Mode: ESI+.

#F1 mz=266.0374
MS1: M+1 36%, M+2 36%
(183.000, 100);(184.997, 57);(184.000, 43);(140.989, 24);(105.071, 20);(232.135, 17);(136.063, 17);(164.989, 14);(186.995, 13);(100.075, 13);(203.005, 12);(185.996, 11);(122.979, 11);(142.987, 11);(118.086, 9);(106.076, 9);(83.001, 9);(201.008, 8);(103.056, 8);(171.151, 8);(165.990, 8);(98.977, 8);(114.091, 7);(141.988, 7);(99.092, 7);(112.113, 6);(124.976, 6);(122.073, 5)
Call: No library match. No confident formula. tR 40 s.

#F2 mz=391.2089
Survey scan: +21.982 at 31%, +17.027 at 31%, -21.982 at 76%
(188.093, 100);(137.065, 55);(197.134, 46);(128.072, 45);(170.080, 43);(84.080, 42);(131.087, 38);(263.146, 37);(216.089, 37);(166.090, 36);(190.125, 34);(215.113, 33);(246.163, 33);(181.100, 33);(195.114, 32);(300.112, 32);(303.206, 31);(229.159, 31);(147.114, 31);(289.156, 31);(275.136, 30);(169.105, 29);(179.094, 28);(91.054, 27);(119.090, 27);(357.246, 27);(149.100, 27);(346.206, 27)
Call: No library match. No confident formula. By mass alone: 131.087 C10H11+, 128.072 C6H10NO2+, 91.054 C7H7+, 84.080 C5H10N+. tR 34 s.

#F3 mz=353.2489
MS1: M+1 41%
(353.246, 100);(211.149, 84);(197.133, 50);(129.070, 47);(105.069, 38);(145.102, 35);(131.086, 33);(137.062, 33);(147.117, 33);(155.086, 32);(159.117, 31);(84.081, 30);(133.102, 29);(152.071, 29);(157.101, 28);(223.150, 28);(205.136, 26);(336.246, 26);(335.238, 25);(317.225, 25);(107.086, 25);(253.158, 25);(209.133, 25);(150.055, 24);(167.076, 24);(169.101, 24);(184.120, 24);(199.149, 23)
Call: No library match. No confident formula. Neutral losses: H2O to 335.238, 2 H2O to 317.225. By mass alone: 157.101 C12H13+, 155.086 C12H11+, 147.117 C11H15+, 145.102 C11H13+, 133.102 C10H13+, 131.086 C10H11+, 129.070 C10H9+, 84.081 C5H10N+. tR 35 s.

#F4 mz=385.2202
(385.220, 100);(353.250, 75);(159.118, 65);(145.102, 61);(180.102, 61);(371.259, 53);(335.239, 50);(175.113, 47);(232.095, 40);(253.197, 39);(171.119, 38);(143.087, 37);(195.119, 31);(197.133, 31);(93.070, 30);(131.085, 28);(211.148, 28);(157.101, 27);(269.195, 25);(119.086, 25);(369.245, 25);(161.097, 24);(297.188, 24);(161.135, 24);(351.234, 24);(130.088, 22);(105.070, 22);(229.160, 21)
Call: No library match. No confident formula. By mass alone: 159.118 C12H15+, 157.101 C12H13+, 145.102 C11H13+, 143.087 C11H11+, 130.088 C6H12NO2+, 119.086 C9H11+, 105.070 C8H9+, 93.070 C7H9+. The spectrum may be mixed. tR 34 s.

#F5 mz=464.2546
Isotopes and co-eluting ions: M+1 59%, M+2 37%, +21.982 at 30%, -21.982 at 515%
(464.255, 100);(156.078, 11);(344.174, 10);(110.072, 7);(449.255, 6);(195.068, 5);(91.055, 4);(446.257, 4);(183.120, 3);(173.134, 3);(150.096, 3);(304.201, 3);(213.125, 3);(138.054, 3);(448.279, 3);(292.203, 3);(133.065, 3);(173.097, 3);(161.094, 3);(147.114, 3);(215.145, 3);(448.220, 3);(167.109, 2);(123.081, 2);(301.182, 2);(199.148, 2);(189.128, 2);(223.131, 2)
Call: C25H35N3NaO4+; most likely C25H35N3O4 as [M+Na]+. No structure assigned. Likely class: Phenols. This ion alone may not settle the call. Estimated probability 0.82. tR 37 s.

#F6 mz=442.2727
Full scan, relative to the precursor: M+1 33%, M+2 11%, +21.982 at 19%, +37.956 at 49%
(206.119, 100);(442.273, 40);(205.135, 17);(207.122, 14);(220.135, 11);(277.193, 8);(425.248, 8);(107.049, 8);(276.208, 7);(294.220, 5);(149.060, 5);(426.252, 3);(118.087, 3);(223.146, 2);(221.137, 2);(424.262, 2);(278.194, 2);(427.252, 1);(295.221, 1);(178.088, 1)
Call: Assigned ions: 220.135 C13H18NO2+, 206.119 C12H16NO2+, 205.135 C12H17N2O+. C25H36N3O4+; most likely C25H35N3O4 as [M+H]+. No structure assigned. Likely class: Phenols. Estimated probability 0.87. tR 36 s.
Structure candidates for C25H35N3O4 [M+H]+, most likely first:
- NCCCCN(CCCNC(=O)CCc1ccc(O)cc1)C(=O)CCc1ccc(O)cc1 (in silico), p=11%
- O=C(CCc1ccc(O)cc1)NCCCCNCCCNC(=O)CCc1ccc(O)cc1 (in silico), p=5%
- not listed, p=84%

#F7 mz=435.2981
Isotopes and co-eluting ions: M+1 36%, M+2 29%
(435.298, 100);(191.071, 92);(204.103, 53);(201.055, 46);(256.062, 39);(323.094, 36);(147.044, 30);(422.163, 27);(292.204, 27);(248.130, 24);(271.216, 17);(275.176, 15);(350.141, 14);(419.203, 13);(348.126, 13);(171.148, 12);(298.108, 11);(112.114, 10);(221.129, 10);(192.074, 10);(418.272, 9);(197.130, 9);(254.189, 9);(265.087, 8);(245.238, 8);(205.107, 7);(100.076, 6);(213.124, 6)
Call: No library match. Ranked ion formulas (unconfirmed): C23H39N4O4+, score 0.15. By mass alone: 112.114 C7H14N+. tR 39 s.

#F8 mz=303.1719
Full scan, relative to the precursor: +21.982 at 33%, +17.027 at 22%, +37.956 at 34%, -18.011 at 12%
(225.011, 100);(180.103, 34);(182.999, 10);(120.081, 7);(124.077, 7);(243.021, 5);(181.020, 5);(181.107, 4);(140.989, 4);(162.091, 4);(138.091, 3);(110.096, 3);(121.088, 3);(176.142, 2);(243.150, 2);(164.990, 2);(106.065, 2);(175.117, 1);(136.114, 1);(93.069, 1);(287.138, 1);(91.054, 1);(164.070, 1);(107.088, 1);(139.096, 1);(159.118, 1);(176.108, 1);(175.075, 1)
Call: Fragments: 180.103 C10H14NO2+, 124.077 C7H10NO+, 120.081 C8H10N+. Ion formula probably C17H23N2O3+. Some main peaks are unassigned, so the spectrum may be mixed. tR 39 s.

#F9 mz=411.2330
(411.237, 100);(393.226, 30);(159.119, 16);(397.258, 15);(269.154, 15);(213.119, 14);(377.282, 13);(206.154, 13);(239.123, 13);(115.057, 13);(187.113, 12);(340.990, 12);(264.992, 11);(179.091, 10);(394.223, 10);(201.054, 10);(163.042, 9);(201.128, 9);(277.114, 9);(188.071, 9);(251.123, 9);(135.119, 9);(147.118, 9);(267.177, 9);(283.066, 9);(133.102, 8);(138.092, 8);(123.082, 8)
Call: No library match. No confident formula. By mass alone: 147.118 C11H15+, 133.102 C10H13+, 123.082 C8H11O+. tR 39 s.

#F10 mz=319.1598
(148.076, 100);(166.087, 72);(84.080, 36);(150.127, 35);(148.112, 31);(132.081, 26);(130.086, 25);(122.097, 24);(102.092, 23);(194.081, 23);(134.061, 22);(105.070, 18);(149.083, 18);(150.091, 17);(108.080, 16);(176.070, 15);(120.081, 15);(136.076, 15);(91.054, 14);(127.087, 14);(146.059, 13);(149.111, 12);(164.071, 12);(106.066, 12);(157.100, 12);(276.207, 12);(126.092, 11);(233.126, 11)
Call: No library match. No confident formula. By mass alone: 132.081 C9H10N+, 122.097 C8H12N+, 120.081 C8H10N+, 106.066 C7H8N+, 105.070 C8H9+, 91.054 C7H7+, 84.080 C5H10N+. The spectrum may be mixed. tR 33 s.

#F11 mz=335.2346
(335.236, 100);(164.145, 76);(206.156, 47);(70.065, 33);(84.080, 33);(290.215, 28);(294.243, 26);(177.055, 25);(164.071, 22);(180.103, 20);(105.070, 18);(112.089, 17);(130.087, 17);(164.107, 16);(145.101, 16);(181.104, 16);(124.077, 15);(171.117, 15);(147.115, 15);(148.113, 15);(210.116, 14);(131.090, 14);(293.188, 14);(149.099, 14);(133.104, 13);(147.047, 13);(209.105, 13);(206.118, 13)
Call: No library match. No confident formula. By mass alone: 171.117 C13H15+, 164.145 C11H18N+, 148.113 C10H14N+, 124.077 C7H10NO+, 105.070 C8H9+, 84.080 C5H10N+, 70.065 C4H8N+. The spectrum may be mixed. tR 37 s.

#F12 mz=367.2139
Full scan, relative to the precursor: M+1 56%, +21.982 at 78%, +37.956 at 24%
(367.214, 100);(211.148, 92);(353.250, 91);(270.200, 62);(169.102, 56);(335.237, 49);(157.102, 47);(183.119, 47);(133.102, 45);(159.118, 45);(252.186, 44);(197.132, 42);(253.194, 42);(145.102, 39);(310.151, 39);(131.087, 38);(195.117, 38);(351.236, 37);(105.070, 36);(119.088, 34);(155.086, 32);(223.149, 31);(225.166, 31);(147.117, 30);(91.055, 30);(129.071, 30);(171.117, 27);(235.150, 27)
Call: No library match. No confident formula. By mass alone: 169.102 C13H13+, 159.118 C12H15+, 157.102 C12H13+, 155.086 C12H11+, 145.102 C11H13+, 133.102 C10H13+, 131.087 C10H11+, 105.070 C8H9+. tR 35 s.

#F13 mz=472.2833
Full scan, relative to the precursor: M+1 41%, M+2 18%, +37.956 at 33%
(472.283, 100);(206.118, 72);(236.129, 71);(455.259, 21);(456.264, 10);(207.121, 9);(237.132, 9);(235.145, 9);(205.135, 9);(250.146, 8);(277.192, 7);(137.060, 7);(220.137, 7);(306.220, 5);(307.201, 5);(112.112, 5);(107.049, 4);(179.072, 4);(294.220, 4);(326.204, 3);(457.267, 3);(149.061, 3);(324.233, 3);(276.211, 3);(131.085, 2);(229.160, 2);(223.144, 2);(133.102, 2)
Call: Main product ions: 236.129 C13H18NO3+, 206.118 C12H16NO2+. Ion formula probably C26H38N3O5+. Estimated probability 0.64. tR 39 s.
Structure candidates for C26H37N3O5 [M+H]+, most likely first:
- COc1cc(CCC(=O)NCCCN(CCCCN)C(=O)CCc2ccc(O)cc2)ccc1O (in silico), p=7%
- COc1cc(CCC(=O)NCCCCNCCCNC(=O)CCc2ccc(O)cc2)ccc1O (in silico), p=3%
- not listed, p=90%

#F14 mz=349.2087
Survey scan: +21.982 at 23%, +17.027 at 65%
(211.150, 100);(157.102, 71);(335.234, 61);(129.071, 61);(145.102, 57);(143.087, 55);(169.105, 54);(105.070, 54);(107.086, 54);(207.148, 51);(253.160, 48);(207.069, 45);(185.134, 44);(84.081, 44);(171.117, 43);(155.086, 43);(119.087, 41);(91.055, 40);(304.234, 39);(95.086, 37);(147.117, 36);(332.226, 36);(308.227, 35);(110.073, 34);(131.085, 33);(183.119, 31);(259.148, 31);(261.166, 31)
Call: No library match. No confident formula. By mass alone: 145.102 C11H13+, 143.087 C11H11+, 129.071 C10H9+, 119.087 C9H11+, 107.086 C8H11+, 105.070 C8H9+, 91.055 C7H7+, 84.081 C5H10N+. tR 35 s.

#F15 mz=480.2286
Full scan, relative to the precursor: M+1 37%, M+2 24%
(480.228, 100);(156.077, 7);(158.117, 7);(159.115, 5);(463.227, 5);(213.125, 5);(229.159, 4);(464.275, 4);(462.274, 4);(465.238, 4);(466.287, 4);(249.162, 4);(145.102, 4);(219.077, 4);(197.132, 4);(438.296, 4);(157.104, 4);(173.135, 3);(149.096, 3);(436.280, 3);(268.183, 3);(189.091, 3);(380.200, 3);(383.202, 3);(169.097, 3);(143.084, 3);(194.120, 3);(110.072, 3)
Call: C25H35KN3O4+; most likely C25H35N3O4 as [M+K]+. No structure assigned. Likely class: Phenols. This ion alone may not settle the call. Estimated probability 0.82. tR 37 s.

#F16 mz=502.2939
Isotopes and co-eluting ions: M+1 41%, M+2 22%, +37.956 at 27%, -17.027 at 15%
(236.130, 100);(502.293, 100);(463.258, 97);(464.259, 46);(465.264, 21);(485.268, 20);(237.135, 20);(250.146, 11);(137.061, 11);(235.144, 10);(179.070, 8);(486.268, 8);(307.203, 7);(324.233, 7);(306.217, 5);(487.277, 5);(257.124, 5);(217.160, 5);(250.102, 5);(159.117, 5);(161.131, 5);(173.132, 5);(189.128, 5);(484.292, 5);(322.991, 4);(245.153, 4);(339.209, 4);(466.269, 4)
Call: Peaks explained: 485.268 C27H37N2O6+, 236.130 C13H18NO3+. Ion formula probably C27H40N3O6+. tR 40 s.

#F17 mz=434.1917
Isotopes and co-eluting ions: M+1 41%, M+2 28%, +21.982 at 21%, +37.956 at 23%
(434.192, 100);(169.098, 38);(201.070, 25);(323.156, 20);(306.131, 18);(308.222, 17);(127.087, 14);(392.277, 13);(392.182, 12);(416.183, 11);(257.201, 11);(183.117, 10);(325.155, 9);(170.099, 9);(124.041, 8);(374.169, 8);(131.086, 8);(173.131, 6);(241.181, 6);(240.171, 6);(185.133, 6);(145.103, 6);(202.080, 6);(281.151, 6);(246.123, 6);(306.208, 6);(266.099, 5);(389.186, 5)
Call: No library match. No confident formula. Neutral losses: C2H2O to 392.182, C2H4O2 to 374.169. By mass alone: 131.086 C10H11+. tR 33 s.

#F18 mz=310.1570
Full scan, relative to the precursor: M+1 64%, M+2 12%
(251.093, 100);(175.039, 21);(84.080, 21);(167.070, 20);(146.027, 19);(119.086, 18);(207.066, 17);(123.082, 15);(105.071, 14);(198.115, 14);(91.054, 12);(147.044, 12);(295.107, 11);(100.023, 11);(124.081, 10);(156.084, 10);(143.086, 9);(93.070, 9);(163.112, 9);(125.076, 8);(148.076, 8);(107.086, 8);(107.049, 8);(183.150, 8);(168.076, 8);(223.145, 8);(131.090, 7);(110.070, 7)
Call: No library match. No confident formula. By mass alone: 143.086 C11H11+, 123.082 C8H11O+, 119.086 C9H11+, 107.086 C8H11+, 105.071 C8H9+, 93.070 C7H9+, 91.054 C7H7+. tR 35 s.

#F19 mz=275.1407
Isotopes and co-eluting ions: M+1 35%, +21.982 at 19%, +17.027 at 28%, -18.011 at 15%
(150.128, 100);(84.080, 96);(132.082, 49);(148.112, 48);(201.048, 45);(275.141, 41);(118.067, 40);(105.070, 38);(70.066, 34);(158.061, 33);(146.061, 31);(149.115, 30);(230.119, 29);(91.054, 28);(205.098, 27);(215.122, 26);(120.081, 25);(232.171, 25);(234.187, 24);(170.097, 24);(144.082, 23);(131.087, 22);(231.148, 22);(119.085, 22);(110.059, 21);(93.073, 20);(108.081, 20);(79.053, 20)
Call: Main product ions: 150.128 C10H16N+, 148.112 C10H14N+, 132.082 C9H10N+, 84.080 C5H10N+. Ion formula probably C15H19N2O3+. Estimated probability 0.60. tR 35 s.
